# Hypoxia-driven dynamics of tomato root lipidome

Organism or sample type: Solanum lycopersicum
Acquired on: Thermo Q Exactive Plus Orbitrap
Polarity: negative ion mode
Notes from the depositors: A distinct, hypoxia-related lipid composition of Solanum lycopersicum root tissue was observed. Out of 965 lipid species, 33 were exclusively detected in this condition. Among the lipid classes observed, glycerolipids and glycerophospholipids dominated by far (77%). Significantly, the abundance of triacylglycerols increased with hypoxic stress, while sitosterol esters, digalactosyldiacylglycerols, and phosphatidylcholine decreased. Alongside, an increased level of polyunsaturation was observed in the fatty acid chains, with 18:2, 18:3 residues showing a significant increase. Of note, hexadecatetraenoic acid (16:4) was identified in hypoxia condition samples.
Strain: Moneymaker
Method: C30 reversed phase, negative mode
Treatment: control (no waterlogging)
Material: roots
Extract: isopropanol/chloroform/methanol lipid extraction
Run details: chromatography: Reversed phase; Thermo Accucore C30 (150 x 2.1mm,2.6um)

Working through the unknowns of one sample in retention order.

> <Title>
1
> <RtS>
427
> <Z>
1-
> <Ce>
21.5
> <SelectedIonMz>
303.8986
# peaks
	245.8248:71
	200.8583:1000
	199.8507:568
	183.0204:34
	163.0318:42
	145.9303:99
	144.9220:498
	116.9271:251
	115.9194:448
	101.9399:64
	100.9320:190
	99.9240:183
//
Reads as inorganic or metal-containing ion. Estimated probability 0.80.

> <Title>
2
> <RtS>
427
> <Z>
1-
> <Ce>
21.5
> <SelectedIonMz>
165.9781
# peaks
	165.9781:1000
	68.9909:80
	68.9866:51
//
Reads as inorganic or metal-containing ion. A better scan would help confirm this. Estimated probability 0.78.

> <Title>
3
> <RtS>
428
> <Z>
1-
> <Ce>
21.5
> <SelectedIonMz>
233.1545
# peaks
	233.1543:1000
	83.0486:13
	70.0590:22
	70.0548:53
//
Tentative composition C15H21O2-. A better scan would help confirm this.

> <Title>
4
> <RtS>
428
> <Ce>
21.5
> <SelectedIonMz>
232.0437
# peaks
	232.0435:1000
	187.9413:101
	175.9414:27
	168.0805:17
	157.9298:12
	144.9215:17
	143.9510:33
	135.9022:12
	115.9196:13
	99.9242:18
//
Reads as inorganic or metal-containing ion. Estimated probability 0.80.

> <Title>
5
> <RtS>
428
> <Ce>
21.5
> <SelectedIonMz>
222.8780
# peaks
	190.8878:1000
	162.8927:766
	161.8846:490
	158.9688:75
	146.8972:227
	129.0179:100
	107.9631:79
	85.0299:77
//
Reads as inorganic or metal-containing ion. Estimated probability 0.80.

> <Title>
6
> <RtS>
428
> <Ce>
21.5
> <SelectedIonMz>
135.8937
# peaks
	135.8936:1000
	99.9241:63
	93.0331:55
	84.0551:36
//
Reads as inorganic or metal-containing ion. A better scan would help confirm this. Estimated probability 0.78.

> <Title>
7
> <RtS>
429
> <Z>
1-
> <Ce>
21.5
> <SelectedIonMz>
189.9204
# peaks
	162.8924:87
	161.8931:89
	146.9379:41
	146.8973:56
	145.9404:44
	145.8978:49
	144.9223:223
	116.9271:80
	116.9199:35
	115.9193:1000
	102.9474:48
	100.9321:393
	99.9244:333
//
Reads as inorganic or metal-containing ion. Estimated probability 0.80.

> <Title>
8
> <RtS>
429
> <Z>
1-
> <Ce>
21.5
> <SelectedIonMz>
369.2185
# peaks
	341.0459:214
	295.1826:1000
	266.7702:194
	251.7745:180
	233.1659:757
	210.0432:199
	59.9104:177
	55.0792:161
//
Tentative composition C22H29N2O3-. A better scan would help confirm this. Estimated probability 0.79.
Peaks: 233.1659 = C14H21N2O-; 295.1826 = C19H23N2O-
